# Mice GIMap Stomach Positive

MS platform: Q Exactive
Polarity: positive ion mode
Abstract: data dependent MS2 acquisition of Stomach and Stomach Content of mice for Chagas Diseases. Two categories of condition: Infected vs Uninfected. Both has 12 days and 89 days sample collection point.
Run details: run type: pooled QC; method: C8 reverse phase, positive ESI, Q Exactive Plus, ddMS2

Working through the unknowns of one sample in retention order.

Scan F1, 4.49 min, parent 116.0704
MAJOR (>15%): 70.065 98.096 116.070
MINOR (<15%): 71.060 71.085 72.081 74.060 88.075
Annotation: [M+H]+ of C5H9NO2, probably Proline, O=C(O)C1CCCN1. Class: Carboxylic acids and derivatives. (p = 0.81).
Candidates for C5H9NO2 [M+H]+, with the chance of each: Proline, O=C(O)C1CCCN1 81%; not listed 19%
Peaks: 70.065 C4H8N+ pyrrolinium (proline/pyrrolidine immonium); 72.081 C4H10N+ (loss of CO2); 74.060 C3H8NO+ (loss of C2H2O); 88.075 C4H10NO+ (loss of CO); 116.070 C5H10NO2+ (precursor)

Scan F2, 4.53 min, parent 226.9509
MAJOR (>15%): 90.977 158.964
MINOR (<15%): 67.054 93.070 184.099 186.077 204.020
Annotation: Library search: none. Formula: undetermined.

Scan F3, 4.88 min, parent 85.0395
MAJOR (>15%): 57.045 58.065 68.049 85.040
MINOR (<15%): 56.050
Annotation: C3H5N2O+; most likely C3H4N2O as [M+H]+. No structure assigned.

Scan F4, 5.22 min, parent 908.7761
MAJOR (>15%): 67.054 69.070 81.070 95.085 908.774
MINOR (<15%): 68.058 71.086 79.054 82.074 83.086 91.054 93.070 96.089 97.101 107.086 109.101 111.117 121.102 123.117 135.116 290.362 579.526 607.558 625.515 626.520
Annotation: Best ion formula, uncertain: C57H104NaO6+.

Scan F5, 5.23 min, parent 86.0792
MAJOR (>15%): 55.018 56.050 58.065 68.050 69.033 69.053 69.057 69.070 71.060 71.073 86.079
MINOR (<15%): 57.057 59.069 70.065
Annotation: C4H9N2+; most likely C4H8N2 as [M+H]+. No structure assigned. The selected precursor is its M+1 isotope peak. (p = 0.80)

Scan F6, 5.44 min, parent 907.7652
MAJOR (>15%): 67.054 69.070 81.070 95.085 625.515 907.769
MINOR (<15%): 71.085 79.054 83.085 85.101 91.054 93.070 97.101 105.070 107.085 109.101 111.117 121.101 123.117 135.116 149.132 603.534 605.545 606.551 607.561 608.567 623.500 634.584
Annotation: C57H104NaO6+; most likely C57H104O6 as [M+Na]+. No structure assigned. Class: Glycerolipids. (p = 0.95).
Peaks: 67.054 C5H7+; 69.070 C5H9+; 71.085 C5H11+; 79.054 C6H7+; 81.070 C6H9+; 83.085 C6H11+; 85.101 C6H13+; 91.054 C7H7+; 93.070 C7H9+; 95.085 C7H11+; 97.101 C7H13+; 105.070 C8H9+; 107.085 C8H11+; 109.101 C8H13+; 111.117 C8H15+; 121.101 C9H13+; 123.117 C9H15+; 135.116 C10H15+; 149.132 C11H17+; 603.534 C39H71O4+; 605.545 C37H74NaO4+; 607.561 C37H76NaO4+; 623.500 C39H68NaO4+; 625.515 C39H70NaO4+; 907.769 C57H104NaO6+ (precursor)

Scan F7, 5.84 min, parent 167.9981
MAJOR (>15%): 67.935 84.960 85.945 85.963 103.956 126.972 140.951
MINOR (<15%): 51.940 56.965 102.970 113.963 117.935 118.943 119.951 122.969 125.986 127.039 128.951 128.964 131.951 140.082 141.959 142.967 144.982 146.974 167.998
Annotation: Reads as inorganic or metal-containing ion. (p = 0.80)

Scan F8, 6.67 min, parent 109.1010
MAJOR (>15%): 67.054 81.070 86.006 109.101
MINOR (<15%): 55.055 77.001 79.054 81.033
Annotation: Best ion formula, uncertain: C8H13+. May be an in-source fragment. (p = 0.63).
Peaks: 55.055 C4H7+ (loss of C4H6); 67.054 C5H7+ (loss of C3H6); 79.054 C6H7+ (loss of C2H6); 81.070 C6H9+ (loss of C2H4); 109.101 C8H13+ (precursor)

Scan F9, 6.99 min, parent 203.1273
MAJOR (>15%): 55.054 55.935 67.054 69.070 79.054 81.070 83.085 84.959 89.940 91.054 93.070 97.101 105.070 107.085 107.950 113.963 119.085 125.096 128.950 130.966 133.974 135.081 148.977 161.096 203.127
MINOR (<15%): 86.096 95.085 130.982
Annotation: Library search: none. Formula: undetermined. By mass alone: 125.096 C8H13O+, 97.101 C7H13+, 95.085 C7H11+, 86.096 C5H12N+, 83.085 C6H11+, 81.070 C6H9+, 69.070 C5H9+, 67.054 C5H7+, 55.054 C4H7+.

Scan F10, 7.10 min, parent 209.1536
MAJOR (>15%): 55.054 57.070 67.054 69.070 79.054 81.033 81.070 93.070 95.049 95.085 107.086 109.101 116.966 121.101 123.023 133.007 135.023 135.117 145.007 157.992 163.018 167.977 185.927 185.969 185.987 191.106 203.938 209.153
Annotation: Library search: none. Formula: undetermined. By mass alone: 135.117 C10H15+, 121.101 C9H13+, 109.101 C8H13+, 107.086 C8H11+, 95.085 C7H11+, 95.049 C6H7O+, 93.070 C7H9+, 81.070 C6H9+, 81.033 C5H5O+, 79.054 C6H7+, 69.070 C5H9+, 67.054 C5H7+, 57.070 C4H9+, 55.054 C4H7+.

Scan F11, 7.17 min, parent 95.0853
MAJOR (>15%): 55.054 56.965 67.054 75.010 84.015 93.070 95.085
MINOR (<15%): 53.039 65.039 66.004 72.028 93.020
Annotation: Composition C7H11+; not identified further. May be an in-source fragment.
